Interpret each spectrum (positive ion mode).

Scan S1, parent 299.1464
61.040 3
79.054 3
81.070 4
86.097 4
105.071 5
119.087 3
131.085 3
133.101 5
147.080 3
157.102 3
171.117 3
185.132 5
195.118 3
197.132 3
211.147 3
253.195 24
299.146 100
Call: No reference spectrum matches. Formula: undetermined. Low-mass fragments fit 171.117 C13H15+, 157.102 C12H13+, 133.101 C10H13+, 131.085 C10H11+, 86.097 C5H12N+, 81.070 C6H9+, 79.054 C6H7+. It comes off at 3.0 min.

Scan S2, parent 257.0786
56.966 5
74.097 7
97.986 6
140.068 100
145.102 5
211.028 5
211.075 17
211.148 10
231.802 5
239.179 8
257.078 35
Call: Best ion formula, uncertain: C13H14NaO4+. This ion alone may not settle the call. Some main peaks are unassigned, so the spectrum may be mixed. It comes off at 3.0 min.

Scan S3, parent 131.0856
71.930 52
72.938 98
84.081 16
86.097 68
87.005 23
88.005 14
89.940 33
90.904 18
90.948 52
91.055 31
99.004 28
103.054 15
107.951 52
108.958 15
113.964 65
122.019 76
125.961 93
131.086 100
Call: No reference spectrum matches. Formula: undetermined. Neutral losses: C2H4 to 103.054. Low-mass fragments fit 103.054 C8H7+, 91.055 C7H7+. It comes off at 3.0 min.

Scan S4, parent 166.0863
56.965 5
67.055 4 C5H7+ loss of C4H5NO2
79.055 6 C6H7+ loss of C3H5NO2
83.050 4 C5H7O+ loss of C4H5NO
84.960 37
93.070 10 C7H9+ loss of C2H3NO2
102.971 11
103.055 5 C8H7+ loss of CH5NO2
106.065 11 C7H8N+ loss of C2H4O2
107.050 10 C7H7O+ loss of C2H5NO
107.086 13 C8H11+ loss of CHNO2
120.081 100 C8H10N+ loss of CH2O2
121.065 5 C8H9O+ loss of CH3NO
121.101 14
123.081 5 C8H11O+ loss of HNCO
124.087 4
142.967 7
166.086 54 precursor
Call: The ion is C9H12NO2+. It comes off at 3.0 min.
Chance of each structure: Cinnamic acid, O=C(O)C=Cc1ccccc1 as [M+NH4]+ 26%; Phenylalanine, NC(Cc1ccccc1)C(=O)O as [M+H]+ 9%; none of these 65%

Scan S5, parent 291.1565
81.070 11 C6H9+
95.086 7 C7H11+
109.065 10 C7H9O+
120.081 7
131.085 9 C10H11+
135.081 13 C9H11O+
145.101 11 C11H13+
157.101 7 C12H13+
166.086 100
171.081 10 C12H11O+
185.096 8 C13H13O+
199.148 13 C15H19+ loss of C2H4O4
209.133 32 C16H17+ loss of CH6O4
227.142 28 C16H19O+ loss of CH2O2 + H2O
245.154 10 C16H21O2+ loss of CH2O2
273.149 17 C17H21O3+ loss of H2O
273.186 10
291.159 21 precursor
Call: Best ion formula, uncertain: C17H23O4+. It comes off at 3.1 min.

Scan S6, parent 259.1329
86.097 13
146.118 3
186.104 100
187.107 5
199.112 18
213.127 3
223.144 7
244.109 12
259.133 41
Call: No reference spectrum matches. Formula: undetermined. Neutral losses: C2H4O2 to 199.112. Low-mass fragments fit 86.097 C5H12N+. It comes off at 3.1 min.

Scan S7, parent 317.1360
79.055 3 C6H7+
81.070 3 C6H9+
105.070 3 C8H9+
107.049 3 C7H7O+
119.085 3 C9H11+
121.101 4 C9H13+
127.005 3
131.085 3 C10H11+
145.102 6 C11H13+
147.117 3 C11H15+
173.058 3 C9H10NaO2+
197.132 6 C15H17+
243.138 4 C16H19O2+ loss of H3NaO3
253.196 9
271.207 5
299.200 10
317.136 100 precursor
Call: Best ion formula, uncertain: C16H22NaO5+. A better scan would help confirm this. It comes off at 3.1 min.

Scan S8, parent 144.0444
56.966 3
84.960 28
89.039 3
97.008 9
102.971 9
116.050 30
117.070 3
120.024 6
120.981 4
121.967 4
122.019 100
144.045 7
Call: Best ion formula, uncertain: C9H6NO+. A better scan would help confirm this. Some main peaks are unassigned, so the spectrum may be mixed. It comes off at 3.1 min.

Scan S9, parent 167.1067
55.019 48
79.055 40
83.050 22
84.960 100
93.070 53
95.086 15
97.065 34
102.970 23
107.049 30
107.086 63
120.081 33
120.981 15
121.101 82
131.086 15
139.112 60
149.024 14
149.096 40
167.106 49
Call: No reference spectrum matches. Formula: undetermined. Neutral losses: H2O to 149.096, CO to 139.112, CH2O2 to 121.101, C2H4O2 to 107.086. Low-mass fragments fit 139.112 C9H15O+, 121.101 C9H13+, 120.081 C8H10N+, 107.086 C8H11+, 107.049 C7H7O+, 97.065 C6H9O+, 95.086 C7H11+, 93.070 C7H9+, 83.050 C5H7O+. It comes off at 3.1 min.

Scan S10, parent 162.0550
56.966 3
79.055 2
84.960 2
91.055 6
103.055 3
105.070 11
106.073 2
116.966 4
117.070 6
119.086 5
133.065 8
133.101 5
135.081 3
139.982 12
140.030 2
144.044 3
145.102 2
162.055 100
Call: Best ion formula, uncertain: C9H8NO2+. It comes off at 3.1 min.

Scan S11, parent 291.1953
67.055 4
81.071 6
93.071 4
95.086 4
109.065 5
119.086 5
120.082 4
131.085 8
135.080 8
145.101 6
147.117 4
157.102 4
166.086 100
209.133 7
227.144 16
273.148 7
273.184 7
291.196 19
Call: The ion is C18H27O3+. A better scan would help confirm this. Some main peaks are unassigned, so the spectrum may be mixed. It comes off at 3.1 min.

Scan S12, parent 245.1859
66.022 3
72.981 3
86.097 100 C5H12N+
87.100 5
90.076 3
107.049 5 C7H7O+
125.023 13 C6H5O3+
129.070 3
131.086 5 C10H11+
143.085 5
151.040 5
153.917 4
172.089 11
176.226 4
185.097 5
199.148 9
227.143 4
Call: [M+H]+ of C12H24N2O3; a weak lead is Leucylleucine, CC(C)CC(N)C(=O)NC(CC(C)C)C(=O)O or something close to it. It comes off at 3.1 min.
Chance of each structure for C12H24N2O3 [M+H]+: Leucylleucine, CC(C)CC(N)C(=O)NC(CC(C)C)C(=O)O 13%; H-Leu-Ile-OH, CCC(C)C(NC(=O)C(N)CC(C)C)C(=O)O 4%; none of these 83%

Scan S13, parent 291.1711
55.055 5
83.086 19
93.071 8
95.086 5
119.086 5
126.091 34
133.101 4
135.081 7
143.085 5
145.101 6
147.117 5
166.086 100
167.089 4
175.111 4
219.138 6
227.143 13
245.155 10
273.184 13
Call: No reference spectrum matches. Ranked ion formulas (unconfirmed): C16H23N2O3+, score 0.11. Low-mass fragments fit 145.101 C11H13+, 135.081 C9H11O+, 126.091 C7H12NO+, 119.086 C9H11+, 83.086 C6H11+. It comes off at 3.1 min.

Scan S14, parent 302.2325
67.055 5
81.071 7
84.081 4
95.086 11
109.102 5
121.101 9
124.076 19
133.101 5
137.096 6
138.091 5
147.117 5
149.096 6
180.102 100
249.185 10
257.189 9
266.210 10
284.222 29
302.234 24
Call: Ion C16H32NO4+, likely [M+H]+ of C16H31NO4; structure open. It comes off at 3.1 min.

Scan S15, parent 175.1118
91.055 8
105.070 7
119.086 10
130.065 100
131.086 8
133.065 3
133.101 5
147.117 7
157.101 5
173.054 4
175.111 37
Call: The ion is C12H15O+. Some main peaks are unassigned, so the spectrum may be mixed. It comes off at 3.1 min.

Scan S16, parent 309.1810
55.055 15 C4H7+
67.055 6 C5H7+
71.086 10 C5H11+
81.070 14 C6H9+
83.086 41 C6H11+
91.055 6 C7H7+
93.071 6 C7H9+
95.086 10 C7H11+
99.081 9 C6H11O+
105.070 5 C8H9+
109.065 10 C7H9O+
126.092 100 C7H12NO+
139.050 14 C6H7N2O2+
151.076 5 C9H11O2+
166.086 26 C9H12NO2+
184.099 5
291.170 54
291.197 6
Call: Best ion formula, uncertain: C16H25N2O4+. The call may need more than this one scan. It comes off at 3.1 min.

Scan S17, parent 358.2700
86.097 100 C5H12N+
148.052 5 C7H6N3O+
193.014 3
199.180 38 C11H23N2O+
227.175 16 C12H23N2O2+
228.180 3
245.186 10 C12H25N2O3+
Call: Ion C18H36N3O4+, likely [M+H]+ of C18H35N3O4; structure open. It comes off at 3.1 min.
Chance of each structure for C18H35N3O4 [M+H]+: Leu-leu-leu, CC(C)CC(N)C(=O)NC(CC(C)C)C(=O)NC(CC(C)C)C(=O)O 15%; Ile-Ile-Ile, CCC(C)C(N)C(=O)NC(C(=O)NC(C(=O)O)C(C)CC)C(C)CC 4%; none of these 81%

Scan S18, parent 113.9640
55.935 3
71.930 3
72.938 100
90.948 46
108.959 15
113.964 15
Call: Reads as iron adduct ion (FeC2H4NO+). It comes off at 3.2 min.

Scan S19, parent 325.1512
69.071 3
79.055 4
81.071 4
93.071 5 C7H9+
95.086 4
105.070 4 C8H9+
139.075 4
145.102 4
146.057 21 C7H9NNaO+
184.074 8 C10H11NNaO+
202.084 100 C10H13NNaO2+
247.148 10
265.159 12
272.104 4
281.162 3
296.826 3
306.208 4
321.976 3
Call: Best ion formula, uncertain: C17H22N2NaO3+. It comes off at 3.2 min.

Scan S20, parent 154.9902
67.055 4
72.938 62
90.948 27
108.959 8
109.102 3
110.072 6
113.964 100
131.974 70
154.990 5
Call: Reads as inorganic or metal-containing ion. It comes off at 3.2 min.

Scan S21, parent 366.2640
64.951 3
81.071 3 C6H9+
82.067 3
91.055 4 C7H7+
105.070 6 C8H9+
107.086 4 C8H11+
198.923 3
244.190 5
260.200 5 C17H26NO+
263.970 3
295.170 3
312.232 11 C21H30NO+ loss of 3 H2O
321.105 4
330.243 9 C21H32NO2+ loss of 2 H2O
348.253 21 C21H34NO3+ loss of H2O
349.201 3
366.265 100 precursor
Call: Ion C21H36NO4+, likely [M+H]+ of C21H35NO4; structure open. It comes off at 3.2 min.

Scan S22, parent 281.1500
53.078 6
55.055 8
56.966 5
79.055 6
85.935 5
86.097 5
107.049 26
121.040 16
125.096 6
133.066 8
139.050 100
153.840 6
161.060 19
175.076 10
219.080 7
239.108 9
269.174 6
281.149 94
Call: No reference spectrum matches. Ranked ion formulas (unconfirmed): C14H21N2O4+, score 0.35. Low-mass fragments fit 139.050 C6H7N2O2+, 125.096 C8H13O+, 107.049 C7H7O+. It comes off at 3.2 min.

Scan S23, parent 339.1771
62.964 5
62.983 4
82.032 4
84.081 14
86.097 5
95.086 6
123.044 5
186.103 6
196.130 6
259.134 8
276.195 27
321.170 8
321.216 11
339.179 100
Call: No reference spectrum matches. Formula: undetermined. Low-mass fragments fit 95.086 C7H11+, 86.097 C5H12N+, 84.081 C5H10N+. It comes off at 3.2 min.

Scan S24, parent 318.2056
60.045 12 C2H6NO+
81.070 5 C6H9+
105.070 5 C8H9+
133.101 4
147.117 3
253.194 6
271.206 7
299.125 8
299.203 4
300.128 7
300.196 100 C19H26NO2+ loss of H2O
301.199 9
318.206 77 precursor
Call: Best ion formula, uncertain: C19H28NO3+. A better scan would help confirm this. It comes off at 3.2 min.

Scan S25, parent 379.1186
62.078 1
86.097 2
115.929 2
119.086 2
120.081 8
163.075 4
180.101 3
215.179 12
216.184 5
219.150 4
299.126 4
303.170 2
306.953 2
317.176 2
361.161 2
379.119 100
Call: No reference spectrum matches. Formula: undetermined. Low-mass fragments fit 120.081 C8H10N+, 119.086 C9H11+, 86.097 C5H12N+. It comes off at 3.2 min.

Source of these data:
Source: Rattus norvegicus
Mass spectrometer: Q Exactive
Study design: Male Sprague Dawley rats were fed a control diet or a prebiotic diet (galactooligosaccharides and polydextrose) and fecal and plasma metabolomes were profiled by untargeted LC-MS/MS. Some animals were also subjected to sleep deprivation or social defeat stress. Samples were taken over several time points, alongside environmental samples, blanks and standards.
Treatment: control diet
Method: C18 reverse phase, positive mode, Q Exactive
Time: time point 2
Latitude and longitude as deposited: 42.06 N, 87.67 W
Extract: methanol-water methanol-water (1:1)
Strain: Sprague Dawley
Material: feces
Project: ONR Primary - Stool and Plasma
